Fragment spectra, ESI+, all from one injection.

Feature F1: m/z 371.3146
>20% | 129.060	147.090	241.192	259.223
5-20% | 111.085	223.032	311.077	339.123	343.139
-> Ion formula probably C22H43O4+. This scan alone may not settle the call. Some main peaks are unassigned, so the spectrum may be mixed. RT = 11.5 min

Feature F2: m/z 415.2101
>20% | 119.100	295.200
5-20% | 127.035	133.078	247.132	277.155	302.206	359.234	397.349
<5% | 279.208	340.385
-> Ion formula probably C24H31O6+. This scan alone may not settle the call. Some main peaks are unassigned, so the spectrum may be mixed. RT = 11.5 min

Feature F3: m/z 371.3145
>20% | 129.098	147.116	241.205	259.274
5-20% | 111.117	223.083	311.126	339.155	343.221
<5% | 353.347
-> Ion formula probably C22H43O4+. This scan alone may not settle the call. Some main peaks are unassigned, so the spectrum may be mixed. RT = 11.5 min

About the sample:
Organism: Homo sapiens
MS platform: LTQ Orbitrap Velos (Thermo Scientific)
Sample: material: maternal plasma
Title: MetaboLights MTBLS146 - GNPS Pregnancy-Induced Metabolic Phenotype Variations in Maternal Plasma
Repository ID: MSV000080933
